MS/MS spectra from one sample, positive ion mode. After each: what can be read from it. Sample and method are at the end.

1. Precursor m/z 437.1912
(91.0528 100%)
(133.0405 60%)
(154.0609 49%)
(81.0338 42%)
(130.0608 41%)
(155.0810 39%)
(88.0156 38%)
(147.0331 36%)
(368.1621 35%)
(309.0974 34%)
Best ion formula, uncertain: C24H30NaO6+. This scan alone may not settle the call. Estimated probability 0.85. tR 131 s.
Candidates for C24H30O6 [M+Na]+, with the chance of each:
  Eplerenone, COC(=O)C1CC2=CC(=O)CCC2(C)C23OC2CC2(C)C(CCC24CCC(=O)O4)C13: 0.24
  something else: 0.76

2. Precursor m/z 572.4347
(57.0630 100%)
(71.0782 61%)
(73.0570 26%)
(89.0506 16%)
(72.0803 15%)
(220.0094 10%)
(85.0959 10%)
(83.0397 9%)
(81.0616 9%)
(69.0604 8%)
Composition C28H62NO10+; not identified further. This scan alone may not settle the call. Much of the strong signal is not assigned to this ion. tR 142 s.

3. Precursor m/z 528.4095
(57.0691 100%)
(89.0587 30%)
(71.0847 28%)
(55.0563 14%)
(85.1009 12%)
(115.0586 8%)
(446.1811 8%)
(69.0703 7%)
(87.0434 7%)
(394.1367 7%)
Tentatively CCCCCCCCCCOCCOCCOCCOCCOCCOCCOCCOCCO or a related isomer (C26H54O9, [M+NH4]+). Likely class: Organooxygen compounds. Estimated probability 0.59. tR 142 s.
Candidates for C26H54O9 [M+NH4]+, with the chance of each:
  CCCCCCCCCCOCCOCCOCCOCCOCCOCCOCCOCCO: 0.59
  something else: 0.41

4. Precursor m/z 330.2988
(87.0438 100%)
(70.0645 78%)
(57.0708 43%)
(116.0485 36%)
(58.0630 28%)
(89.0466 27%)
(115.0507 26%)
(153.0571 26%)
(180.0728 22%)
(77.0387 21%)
Composition C19H40NO3+; not identified further. This scan alone may not settle the call. tR 135 s.

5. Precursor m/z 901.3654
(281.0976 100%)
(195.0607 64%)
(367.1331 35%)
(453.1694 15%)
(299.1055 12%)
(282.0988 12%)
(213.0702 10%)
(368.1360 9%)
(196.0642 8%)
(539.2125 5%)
[M+Na]+ of C40H62O21, probably CC(O)CC(=O)OC(C)CC(=O)OC(C)CC(=O)OC(C)CC(=O)OC(C)CC(=O)OC(C)CC(=O)OC(C)CC(=O)OC(C)CC(=O)OC(C)CC(=O)OC(C)CC(=O)O. Likely class: Carboxylic acids and derivatives. Estimated probability 0.75. tR 133 s.
Candidates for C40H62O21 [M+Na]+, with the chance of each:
  CC(O)CC(=O)OC(C)CC(=O)OC(C)CC(=O)OC(C)CC(=O)OC(C)CC(=O)OC(C)CC(=O)OC(C)CC(=O)OC(C)CC(=O)OC(C)CC(=O)OC(C)CC(=O)O: 0.75
  something else: 0.25

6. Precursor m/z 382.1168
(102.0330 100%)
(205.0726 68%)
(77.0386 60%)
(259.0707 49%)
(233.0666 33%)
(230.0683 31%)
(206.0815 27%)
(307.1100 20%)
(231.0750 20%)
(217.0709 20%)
Reads as metal adduct ion. Estimated probability 0.57. tR 140 s.

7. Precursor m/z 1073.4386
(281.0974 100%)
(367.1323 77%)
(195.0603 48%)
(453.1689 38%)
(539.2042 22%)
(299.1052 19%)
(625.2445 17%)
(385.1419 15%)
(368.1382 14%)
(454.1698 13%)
Ion C48H74NaO25+, likely [M+Na]+ of C48H74O25; structure open. Likely class: Carboxylic acids and derivatives. Estimated probability 0.89. tR 141 s.
Candidates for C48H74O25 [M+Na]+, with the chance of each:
  CC(O)CC(=O)OC(C)CC(=O)OC(C)CC(=O)OC(C)CC(=O)OC(C)CC(=O)OC(C)CC(=O)OC(C)CC(=O)OC(C)CC(=O)OC(C)CC(=O)OC(C)CC(=O)OC(C)CC(=O)OC(C)CC(=O)O (in silico): 0.22
  something else: 0.78

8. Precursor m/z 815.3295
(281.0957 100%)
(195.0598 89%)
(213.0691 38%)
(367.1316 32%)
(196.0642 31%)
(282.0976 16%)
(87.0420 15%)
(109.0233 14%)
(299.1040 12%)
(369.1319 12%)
Tentatively CC(O)CC(=O)OC(C)CC(=O)OC(C)CC(=O)OC(C)CC(=O)OC(C)CC(=O)OC(C)CC(=O)OC(C)CC(=O)OC(C)CC(=O)OC(C)CC(=O)O (C36H56O19, [M+Na]+). Estimated probability 0.70. tR 130 s.
Candidates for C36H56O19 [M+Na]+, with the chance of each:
  CC(O)CC(=O)OC(C)CC(=O)OC(C)CC(=O)OC(C)CC(=O)OC(C)CC(=O)OC(C)CC(=O)OC(C)CC(=O)OC(C)CC(=O)OC(C)CC(=O)O: 0.70
  something else: 0.30

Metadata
Organism or sample type: Antarctic bacteria
Acquired on: Agilent QTOF
Sample: medium: M2
Dataset: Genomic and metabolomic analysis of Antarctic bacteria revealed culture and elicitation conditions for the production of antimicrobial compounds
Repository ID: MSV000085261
